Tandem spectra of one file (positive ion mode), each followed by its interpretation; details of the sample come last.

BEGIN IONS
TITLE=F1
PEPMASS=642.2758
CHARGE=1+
93.0329 7 C6H5O+
121.0643 12 C8H9O+
149.0593 45 C9H9O2+
153.0913 10 C9H13O2+
177.0544 43 C10H9O3+
181.0855 53 C10H13O3+
191.0708 5
209.0805 100 C11H13O4+
224.1135 9
395.3050 5
END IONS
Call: Likely formula C30H40O14 ([M+NH4]+, ion C30H44NO14+). tR 426 s.

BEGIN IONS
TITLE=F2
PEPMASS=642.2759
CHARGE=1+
93.0333 4 C6H5O+
121.0643 7 C8H9O+
125.0588 9 C7H9O2+
149.0593 48 C9H9O2+
153.0906 16 C9H13O2+
177.0544 42 C10H9O3+
181.0856 45 C10H13O3+
209.0805 100 C11H13O4+
224.1133 13
358.2533 5
END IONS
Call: Likely formula C30H40O14 ([M+NH4]+, ion C30H44NO14+). tR 430 s.

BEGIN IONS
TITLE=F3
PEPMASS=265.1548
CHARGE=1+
118.0494 4 C4H8NO3+
120.0810 100 C8H10N+
124.8838 5
130.0792 5
141.1882 5
166.0870 14
179.9960 7
END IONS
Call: Likely formula C14H20N2O3 ([M+H]+, ion C14H21N2O3+). Likely class: Carboxylic acids and derivatives. tR 431 s.
Structure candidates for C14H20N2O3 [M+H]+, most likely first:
Valylphenylalanine, CC(C)C(N)C(=O)NC(Cc1ccccc1)C(=O)O, p=17%
something else, p=83%

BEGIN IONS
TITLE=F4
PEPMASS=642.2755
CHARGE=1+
93.0333 7 C6H5O+
121.0645 8 C8H9O+
149.0593 34 C9H9O2+
153.0907 19 C9H13O2+
177.0542 53 C10H9O3+
181.0856 50 C10H13O3+
209.0805 100 C11H13O4+
224.1123 16 C8H18NO6+
388.8597 8
451.4300 6
END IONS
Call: Likely formula C30H40O14 ([M+NH4]+, ion C30H44NO14+). tR 434 s.

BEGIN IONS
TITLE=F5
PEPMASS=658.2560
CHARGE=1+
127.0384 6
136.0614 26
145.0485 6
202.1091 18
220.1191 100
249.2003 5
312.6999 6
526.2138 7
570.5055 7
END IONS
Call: Low-mass fragments fit 136.0614 C5H6N5+, 127.0384 C6H7O3+. Commonly read as 136.0614 (protonated adenine), though other structures fit. tR 437 s.

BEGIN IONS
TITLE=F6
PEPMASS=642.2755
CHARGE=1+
121.0646 6 C8H9O+
125.0595 6 C7H9O2+
149.0592 43 C9H9O2+
153.0908 17 C9H13O2+
177.0540 42 C10H9O3+
181.0856 45 C10H13O3+
191.0692 5 C11H11O3+
209.0805 100 C11H13O4+
224.1124 10 C8H18NO6+
522.4769 4
END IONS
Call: Likely formula C30H40O14 ([M+NH4]+, ion C30H44NO14+). tR 437 s.

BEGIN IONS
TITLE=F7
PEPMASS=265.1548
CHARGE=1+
120.0803 100 C8H10N+
131.0481 4 C9H7O+
161.0950 5 C11H13O+
166.0857 13 C9H12NO2+
END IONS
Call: Likely formula C14H20N2O3 ([M+H]+, ion C14H21N2O3+). tR 438 s.
Structure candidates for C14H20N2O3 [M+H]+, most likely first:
Valylphenylalanine, CC(C)C(N)C(=O)NC(Cc1ccccc1)C(=O)O, p=13%
something else, p=87%

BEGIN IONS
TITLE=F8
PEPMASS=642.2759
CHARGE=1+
93.0331 7 C6H5O+
121.0646 10 C8H9O+
125.0589 7 C7H9O2+
149.0593 43 C9H9O2+
153.0903 14 C9H13O2+
177.0543 51 C10H9O3+
181.0856 52 C10H13O3+
209.0804 100 C11H13O4+
224.1130 11 C8H18NO6+
308.9905 5
END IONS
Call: Likely formula C30H40O14 ([M+NH4]+, ion C30H44NO14+). tR 441 s.

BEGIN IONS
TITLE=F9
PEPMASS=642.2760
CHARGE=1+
93.0333 7 C6H5O+
121.0647 10 C8H9O+
125.0598 7 C7H9O2+
149.0593 38 C9H9O2+
153.0907 21 C9H13O2+
177.0544 53 C10H9O3+
181.0855 43 C10H13O3+
209.0806 100 C11H13O4+
224.1124 10 C8H18NO6+
285.7621 5
END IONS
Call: Likely formula C30H40O14 ([M+NH4]+, ion C30H44NO14+). tR 445 s.

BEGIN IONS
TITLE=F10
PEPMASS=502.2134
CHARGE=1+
137.0592 100 C8H9O2+
161.0591 18 C10H9O2+
175.0749 55 C11H11O2+
187.0757 21 C12H11O2+
199.0751 21 C13H11O2+
247.0753 19 C17H11O2+
251.1067 50 C17H15O2+
279.1011 42
291.1011 35
311.1279 27
END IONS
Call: Likely formula C19H32O14 ([M+NH4]+, ion C19H36NO14+). A better scan would help confirm this. tR 448 s.

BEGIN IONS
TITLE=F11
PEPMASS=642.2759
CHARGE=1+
93.0331 9 C6H5O+
121.0644 13 C8H9O+
149.0593 37 C9H9O2+
153.0908 14 C9H13O2+
177.0542 54 C10H9O3+
181.0857 49 C10H13O3+
209.0805 100 C11H13O4+
224.1128 15 C8H18NO6+
317.0666 7
318.0695 7
END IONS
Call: Likely formula C30H40O14 ([M+NH4]+, ion C30H44NO14+). tR 448 s.

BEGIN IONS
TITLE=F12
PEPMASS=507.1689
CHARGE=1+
164.2037 4
213.0731 100 C8H14NaO5+
237.1955 4
317.0840 57 C11H18NaO9+
507.1661 5 precursor
END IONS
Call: Tentative composition C19H32NaO14+. tR 448 s.

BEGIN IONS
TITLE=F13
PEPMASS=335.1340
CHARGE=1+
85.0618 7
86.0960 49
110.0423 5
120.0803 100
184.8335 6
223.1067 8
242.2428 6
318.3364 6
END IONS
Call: Low-mass fragments fit 120.0803 C8H10N+, 86.0960 C5H12N+. Commonly read as 120.0803 (phenylalanine immonium), 86.0960 (leucine or isoleucine immonium), though other structures fit. tR 449 s.

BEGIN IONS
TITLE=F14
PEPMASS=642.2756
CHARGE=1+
93.0331 10 C6H5O+
121.0637 5 C8H9O+
149.0592 37 C9H9O2+
153.0905 15 C9H13O2+
177.0545 45 C10H9O3+
181.0856 51 C10H13O3+
191.0709 4
209.0804 100 C11H13O4+
224.1119 13 C8H18NO6+
323.6955 4
END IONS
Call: Likely formula C30H40O14 ([M+NH4]+, ion C30H44NO14+). tR 452 s.

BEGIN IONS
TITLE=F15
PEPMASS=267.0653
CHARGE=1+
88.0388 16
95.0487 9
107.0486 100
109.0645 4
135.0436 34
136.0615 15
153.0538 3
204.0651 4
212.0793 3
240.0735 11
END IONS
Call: Tentative composition C16H11O4+. A better scan would help confirm this. tR 454 s.

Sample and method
Sample origin: Sorghum bicolor
Instrument: Orbitrap Fusion
Sample metadata: material: root; method: HSS T3 reversed-phase LC, positive ESI, Orbitrap Fusion; strain: accession PI56
Study: Sorghum Root Metabolomics
